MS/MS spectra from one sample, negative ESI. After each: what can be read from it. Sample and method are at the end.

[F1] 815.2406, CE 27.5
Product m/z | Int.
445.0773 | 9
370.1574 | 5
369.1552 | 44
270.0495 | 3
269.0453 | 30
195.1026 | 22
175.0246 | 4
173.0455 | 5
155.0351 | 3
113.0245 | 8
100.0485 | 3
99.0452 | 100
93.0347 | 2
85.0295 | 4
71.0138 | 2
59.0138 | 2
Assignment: Low-mass fragments fit 113.0245 C5H5O3-, 99.0452 C5H7O2-.

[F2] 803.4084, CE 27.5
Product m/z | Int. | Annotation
609.2764 | 7 | C27H45O15-
591.2651 | 5 | C27H43O14-
415.1455 | 5 | C15H27O13-
397.1350 | 21 | C15H25O12-
379.1242 | 4 | 
235.0821 | 2 | 
212.1373 | 6 | 
211.1339 | 100 | C12H19O3-
209.1183 | 5 | C12H17O3-
193.1233 | 2 | 
183.1389 | 8 | C11H19O2-
179.0560 | 2 | 
161.0455 | 2 | 
125.0245 | 3 | 
119.0351 | 2 | 
113.0245 | 5 | C5H5O3-
101.0244 | 8 | C4H5O3-
89.0245 | 9 | C3H5O3-
87.0088 | 2 | 
85.0294 | 3 | 
71.0138 | 9 | C3H3O2-
61.9883 | 5 | 
59.0138 | 10 | C2H3O2-
Assignment: Likely formula C39H64O17 ([M-H]-, ion C39H63O17-).

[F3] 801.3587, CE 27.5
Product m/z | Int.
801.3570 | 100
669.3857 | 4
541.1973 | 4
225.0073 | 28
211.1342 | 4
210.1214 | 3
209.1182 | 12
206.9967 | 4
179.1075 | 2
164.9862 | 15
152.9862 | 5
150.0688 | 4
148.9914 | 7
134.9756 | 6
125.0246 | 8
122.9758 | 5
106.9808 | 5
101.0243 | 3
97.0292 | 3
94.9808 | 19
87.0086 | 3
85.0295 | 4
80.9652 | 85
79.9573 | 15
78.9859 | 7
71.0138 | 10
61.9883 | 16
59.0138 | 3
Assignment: Low-mass fragments fit 125.0246 C6H5O3-, 71.0138 C3H3O2-.

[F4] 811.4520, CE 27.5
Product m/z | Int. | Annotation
811.4504 | 100 | C39H71O15S- (precursor)
793.4360 | 2 | 
767.4281 | 4 | C37H67O14S- (C2H4O lost)
483.1544 | 2 | 
226.0113 | 2 | 
225.0073 | 23 | C6H9O7S-
206.9974 | 3 | 
201.1128 | 2 | 
164.9863 | 14 | C4H5O5S-
152.9865 | 6 | C3H5O5S-
148.9914 | 8 | C4H5O4S-
134.9759 | 6 | C3H3O4S-
125.0242 | 3 | C6H5O3-
122.9759 | 4 | C2H3O4S-
106.9807 | 5 | C2H3O3S-
101.0243 | 2 | 
96.9598 | 2 | 
94.9809 | 18 | CH3O3S-
87.0085 | 3 | 
85.0294 | 3 | 
82.9609 | 3 | 
80.9652 | 78 | HO3S-
79.9574 | 13 | 
78.9859 | 6 | CH3O2S-
71.0138 | 8 | C3H3O2-
63.9622 | 2 | 
Assignment: Tentative composition C39H71O15S-.

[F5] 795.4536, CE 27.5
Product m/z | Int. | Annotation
735.4329 | 5 | C40H63O12- (C2H4O2 lost)
529.3017 | 4 | 
459.2234 | 17 | C22H35O10-
294.2156 | 9 | 
293.2122 | 82 | C18H29O3-
277.2175 | 3 | 
275.2021 | 6 | C18H27O2-
253.0929 | 19 | C9H17O8-
235.0820 | 5 | C9H15O7-
224.1373 | 6 | 
223.1339 | 100 | C13H19O3-
205.1233 | 9 | C13H17O2-
195.1390 | 17 | C12H19O2-
179.1443 | 3 | 
171.1031 | 3 | 
167.1082 | 3 | 
161.0455 | 2 | 
113.0245 | 2 | 
101.0244 | 4 | 
89.0245 | 3 | 
71.0138 | 4 | 
61.9883 | 2 | 
59.0138 | 12 | C2H3O2-
Assignment: Tentative composition C42H67O14-.

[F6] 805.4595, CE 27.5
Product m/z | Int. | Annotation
563.3068 | 5 | C27H47O12-
545.2927 | 3 | 
445.2077 | 5 | C21H33O10-
341.2328 | 5 | 
328.2211 | 5 | 
327.2175 | 54 | C18H31O5-
309.2074 | 8 | C18H29O4-
291.1972 | 3 | 
253.0928 | 20 | C9H17O8-
235.0822 | 10 | C9H15O7-
229.1446 | 8 | C12H21O4-
227.1288 | 14 | C12H19O4-
211.1339 | 11 | C12H19O3-
210.1217 | 6 | 
209.1182 | 100 | C12H17O3-
201.1132 | 4 | 
197.1181 | 3 | 
171.1026 | 12 | C9H15O3-
165.1286 | 3 | 
163.1126 | 4 | C11H15O-
113.0244 | 3 | 
101.0244 | 5 | C4H5O3-
96.9601 | 6 | 
89.0245 | 5 | C3H5O3-
85.0294 | 5 | C4H5O2-
83.0502 | 5 | C5H7O-
71.0139 | 6 | C3H3O2-
59.0137 | 6 | C2H3O2-
Assignment: Tentative composition C40H69O16-.

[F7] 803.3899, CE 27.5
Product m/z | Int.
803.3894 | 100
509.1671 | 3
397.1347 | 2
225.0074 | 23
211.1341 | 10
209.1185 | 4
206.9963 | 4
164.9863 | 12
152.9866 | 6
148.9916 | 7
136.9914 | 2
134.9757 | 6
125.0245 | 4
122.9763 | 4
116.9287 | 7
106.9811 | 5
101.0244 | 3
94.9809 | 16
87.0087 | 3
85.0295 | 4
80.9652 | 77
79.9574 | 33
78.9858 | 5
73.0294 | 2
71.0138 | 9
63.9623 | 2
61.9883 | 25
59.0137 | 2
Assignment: Low-mass fragments fit 125.0245 C6H5O3-, 85.0295 C4H5O2-, 71.0138 C3H3O2-.

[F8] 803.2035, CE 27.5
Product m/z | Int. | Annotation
353.0874 | 2 | 
338.0958 | 3 | 
337.0928 | 40 | C16H17O8-
303.0507 | 11 | C15H11O7-
285.0403 | 3 | 
191.0561 | 16 | C7H11O6-
179.0351 | 2 | 
174.0489 | 3 | 
173.0454 | 100 | C7H9O5-
163.0400 | 19 | C9H7O3-
155.0350 | 3 | 
137.0245 | 4 | C7H5O3-
135.0452 | 2 | 
125.0245 | 6 | C6H5O3-
119.0503 | 19 | C8H7O-
111.0452 | 5 | C6H7O2-
93.0346 | 24 | C6H5O-
85.0294 | 5 | C4H5O2-
71.0138 | 3 | 
67.0189 | 4 | C4H3O-
Assignment: Likely formula C37H40O20 ([M-H]-, ion C37H39O20-).

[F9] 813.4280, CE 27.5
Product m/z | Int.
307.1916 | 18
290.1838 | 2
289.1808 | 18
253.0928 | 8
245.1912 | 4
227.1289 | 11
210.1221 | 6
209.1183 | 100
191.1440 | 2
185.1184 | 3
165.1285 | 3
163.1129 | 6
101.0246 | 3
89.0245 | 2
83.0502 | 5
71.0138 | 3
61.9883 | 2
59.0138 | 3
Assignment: Low-mass fragments fit 163.1129 C11H15O-, 83.0502 C5H7O-.

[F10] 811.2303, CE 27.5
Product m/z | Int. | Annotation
457.1352 | 8 | C20H25O12-
457.0755 | 3 | 
354.0911 | 8 | 
353.0876 | 100 | C16H17O9-
305.0675 | 3 | 
192.0591 | 3 | 
191.0561 | 58 | C7H11O6-
180.0382 | 3 | 
179.0350 | 64 | C9H7O4-
174.0490 | 4 | 
173.0454 | 97 | C7H9O5-
163.0401 | 5 | C9H7O3-
161.0244 | 4 | C9H5O3-
155.0347 | 5 | C7H7O4-
137.0245 | 6 | C7H5O3-
136.0485 | 3 | 
135.0453 | 65 | C8H7O2-
134.0374 | 3 | 
127.0397 | 3 | 
125.0245 | 4 | 
119.0503 | 8 | C8H7O-
111.0450 | 5 | C6H7O2-
93.0346 | 23 | C6H5O-
87.0089 | 3 | 
85.0295 | 9 | C4H5O2-
71.0138 | 4 | C3H3O2-
67.0190 | 4 | 
59.0138 | 2 | 
Assignment: Likely formula C36H44O21 ([M-H]-, ion C36H43O21-).

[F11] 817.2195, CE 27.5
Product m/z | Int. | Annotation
446.0800 | 6 | 
445.0773 | 58 | C21H17O11-
301.0350 | 19 | C15H9O7-
300.0274 | 15 | C15H8O7-•
271.0247 | 8 | 
270.0488 | 7 | 
269.0454 | 100 | C15H9O5-
255.0298 | 4 | 
209.0819 | 8 | C11H13O4-
178.9986 | 2 | 
175.0247 | 14 | C6H7O6-
151.0035 | 5 | 
117.0345 | 4 | 
113.0245 | 24 | C5H5O3-
107.0138 | 2 | 
99.0089 | 5 | C4H3O3-
95.0139 | 4 | C5H3O2-
85.0295 | 12 | C4H5O2-
75.0088 | 2 | 
71.0138 | 4 | C3H3O2-
59.0138 | 5 | C2H3O2-
Assignment: Tentative composition C38H41O20-.

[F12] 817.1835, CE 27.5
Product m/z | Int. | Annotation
462.0759 | 7 | 
461.0724 | 54 | C21H17O12-
286.0439 | 10 | 
285.0403 | 100 | C15H9O6-
175.0398 | 2 | 
151.0038 | 4 | 
133.0296 | 5 | C8H5O2-
113.0245 | 2 | 
85.0295 | 5 | C4H5O2-
71.0138 | 3 | 
59.0139 | 2 | 
Assignment: Tentative composition C37H37O21-. Class: Flavonoids.

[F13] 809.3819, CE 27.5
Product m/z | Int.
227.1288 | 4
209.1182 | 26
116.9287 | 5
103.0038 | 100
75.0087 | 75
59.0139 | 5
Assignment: Low-mass fragments fit 103.0038 C3H3O4-, 75.0087 C2H3O3-, 59.0139 C2H3O2-.

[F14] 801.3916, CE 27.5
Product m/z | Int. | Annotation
801.3912 | 100 | C39H61O17- (precursor)
784.3854 | 24 | 
783.3813 | 94 | C39H59O16- (H2O lost)
421.2599 | 21 | C24H37O6-
403.2489 | 41 | C24H35O5-
397.1341 | 26 | 
385.2377 | 23 | 
249.1495 | 23 | C15H21O3-
233.1548 | 48 | C15H21O2-
215.1438 | 9 | C15H19O-
211.1339 | 26 | C12H19O3-
209.1185 | 22 | C12H17O3-
179.0557 | 10 | C6H11O6-
171.1029 | 49 | C9H15O3-
126.9043 | 8 | 
125.0973 | 17 | C8H13O-
125.0246 | 13 | C6H5O3-
119.0351 | 9 | C4H7O4-
113.0246 | 21 | C5H5O3-
101.0245 | 36 | C4H5O3-
89.0244 | 40 | C3H5O3-
87.0088 | 10 | C3H3O3-
85.0293 | 15 | C4H5O2-
83.0504 | 9 | C5H7O-
73.0295 | 8 | C3H5O2-
71.0138 | 54 | C3H3O2-
61.9883 | 24 | 
59.0138 | 55 | C2H3O2-
Assignment: Tentative composition C39H61O17-.

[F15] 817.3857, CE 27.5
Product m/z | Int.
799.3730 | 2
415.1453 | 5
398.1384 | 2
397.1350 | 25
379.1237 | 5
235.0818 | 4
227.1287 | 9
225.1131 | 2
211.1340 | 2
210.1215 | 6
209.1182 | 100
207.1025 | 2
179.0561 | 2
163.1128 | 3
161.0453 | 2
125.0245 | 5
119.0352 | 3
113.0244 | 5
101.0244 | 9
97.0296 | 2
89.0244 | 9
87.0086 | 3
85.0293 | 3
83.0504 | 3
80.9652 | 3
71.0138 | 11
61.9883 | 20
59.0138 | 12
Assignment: Low-mass fragments fit 101.0244 C4H5O3-, 89.0244 C3H5O3-, 71.0138 C3H3O2-, 59.0138 C2H3O2-.

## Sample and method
Species named by the depositors: Biancaea decapetala
Instrument: Q Exactive
Title: Reference metabolome of Biancaea decapetala, several tissues, redundant spectra removed
